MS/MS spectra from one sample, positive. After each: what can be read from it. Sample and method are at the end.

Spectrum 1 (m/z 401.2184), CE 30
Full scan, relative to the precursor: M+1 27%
70.0656=999 [C4H8N+]
72.0811=58 [C4H10N+]
86.0964=97 [C5H12N+]
130.0654=218 [C9H8N+]
132.0807=81 [C9H10N+]
159.0914=548 [C10H11N2+]
170.0599=879 [C11H8NO+]
215.1390=825 [C10H19N2O3+ (C11H10N2O lost)]
225.1236=70 [C11H17N2O3+ (C10H12N2O lost)]
239.1173=61 [C15H15N2O+ (C6H14N2O3 lost)]
256.1450=98 [C15H18N3O+ (C6H11NO3 lost)]
284.1390=135 [C16H18N3O2+ (C5H11NO2 lost)]
384.1909=305 [C21H26N3O4+ (NH3 lost)]
401.2186=742 [C21H29N4O4+ (precursor)]
Call: Likely CC(C)C(NC(=O)C1CCCN1C(=O)C(N)Cc1c[nH]c2ccccc12)C(=O)O or a close isomer (C21H28N4O4, [M+H]+). Likely class: Carboxylic acids and derivatives. Confidence 0.71. RT = 7.2 min.
Structure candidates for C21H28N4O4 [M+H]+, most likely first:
- 0.71 CC(C)C(NC(=O)C1CCCN1C(=O)C(N)Cc1c[nH]c2ccccc12)C(=O)O
- 0.29 something else

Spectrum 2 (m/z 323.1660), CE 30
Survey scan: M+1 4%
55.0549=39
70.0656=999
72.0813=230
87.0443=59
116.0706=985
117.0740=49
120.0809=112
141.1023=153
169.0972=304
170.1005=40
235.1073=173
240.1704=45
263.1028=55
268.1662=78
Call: By mass alone: 120.0809 C8H10N+, 116.0706 C5H10NO2+, 87.0443 C4H7O2+, 72.0813 C4H10N+, 70.0656 C4H8N+. Possible markers: 70.0656 (proline immonium). RT = 7.5 min

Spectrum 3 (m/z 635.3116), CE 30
73.0652=26
75.0444=30
87.0441=167 [C4H7O2+]
89.0597=999 [C4H9O2+]
103.0388=35
107.0702=27
110.0713=20
130.0860=22
131.0701=50 [C6H11O3+]
133.0858=622 [C6H13O3+]
175.0963=27
177.1120=234 [C8H17O4+]
221.1384=47 [C10H21O5+]
283.1752=25
Call: C26H51O17+; most likely C26H50O17 as [M+H]+. No structure assigned. Likely class: Organooxygen compounds. Confidence 0.78. The spectrum may be mixed. RT = 7.4 min.
Structure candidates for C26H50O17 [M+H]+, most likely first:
- 0.10 O=C(O)C1OC(OCCOCCOCCOCCOCCOCCOCCOCCOCCOCCO)C(O)C(O)C1O (in silico)
- 0.03 O=CC(O)C(O)C(O)C(O)C(=O)OCCOCCOCCOCCOCCOCCOCCOCCOCCOCCO (in silico)
- 0.87 something else

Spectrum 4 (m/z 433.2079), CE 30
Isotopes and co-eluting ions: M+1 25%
70.0657=162 [C4H8N+]
86.0966=360 [C5H12N+]
88.0392=99 [C3H6NO2+]
141.1020=85 [C7H13N2O+]
146.0606=207 [C9H8NO+]
156.1018=142 [C8H14NO2+]
159.0922=180 [C10H11N2+]
188.0705=999 [C11H10NO2+]
197.7823=56
201.1234=803 [C9H17N2O3+]
205.0975=832 [C11H13N2O2+]
229.1184=341 [C10H17N2O4+]
263.1400=72 [C14H19N2O3+ (C7H10N2O3 lost)]
285.2567=56
Call: [M+H]+ of C21H28N4O6; a weak lead is CCC(C)C(N)C(=O)NC(CC(=O)O)C(=O)NC(Cc1c[nH]c2ccccc12)C(=O)O or something close to it. Confidence 0.61. RT = 7.4 min.
Structure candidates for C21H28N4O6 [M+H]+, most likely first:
- 0.61 CCC(C)C(N)C(=O)NC(CC(=O)O)C(=O)NC(Cc1c[nH]c2ccccc12)C(=O)O
- 0.39 something else

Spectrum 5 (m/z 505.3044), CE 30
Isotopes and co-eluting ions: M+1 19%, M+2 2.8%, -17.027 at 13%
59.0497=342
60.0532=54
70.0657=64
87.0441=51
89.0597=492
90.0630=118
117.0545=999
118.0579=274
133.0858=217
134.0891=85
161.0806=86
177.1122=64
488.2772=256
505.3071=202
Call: C21H46NO12+; most likely C21H42O12 as [M+NH4]+. No structure assigned. Likely class: Carboxylic acids and derivatives. What was isolated is the M+1 isotope of that ion. Confidence 0.83. RT = 7.5 min

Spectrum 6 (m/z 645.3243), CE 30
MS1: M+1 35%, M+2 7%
70.0656=999 [C4H8N+]
72.0813=109 [C4H10N+]
116.0702=112 [C5H10NO2+]
141.1022=500 [C7H13N2O+]
169.0972=884 [C8H13N2O2+]
235.1079=284 [C12H15N2O3+]
240.1705=132 [C12H22N3O2+]
263.1028=129
268.1656=357 [C13H22N3O3+]
360.1547=165 [C18H22N3O5+]
383.2295=144 [C18H31N4O5+]
431.1926=238 [C21H27N4O6+]
502.2668=110 [C25H36N5O6+ (C6H9NO3 lost)]
530.2609=907 [C26H36N5O7+ (C5H9NO2 lost)]
Call: Ion formula probably C31H45N6O9+. Confidence 0.55. RT = 7.5 min

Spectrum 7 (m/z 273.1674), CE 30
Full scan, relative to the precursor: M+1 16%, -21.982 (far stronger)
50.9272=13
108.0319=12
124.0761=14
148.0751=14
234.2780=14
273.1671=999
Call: Ion formula C12H26NaO5+; adduct and structure open. This ion alone may not settle the call. RT = 7.5 min

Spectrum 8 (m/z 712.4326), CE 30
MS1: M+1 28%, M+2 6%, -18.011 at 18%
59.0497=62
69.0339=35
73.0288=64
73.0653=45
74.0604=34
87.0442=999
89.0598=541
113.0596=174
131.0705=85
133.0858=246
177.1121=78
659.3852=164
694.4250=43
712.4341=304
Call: By mass alone: 133.0858 C6H13O3+, 131.0705 C6H11O3+, 113.0596 C6H9O2+, 89.0598 C4H9O2+, 87.0442 C4H7O2+, 73.0288 C3H5O2+, 59.0497 C3H7O+. Possible markers: 133.0858 (polyethylene glycol unit), 89.0598 (polyethylene glycol unit). RT = 7.4 min

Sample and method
Acquired on: Thermo Scientific Q Exactive Plus
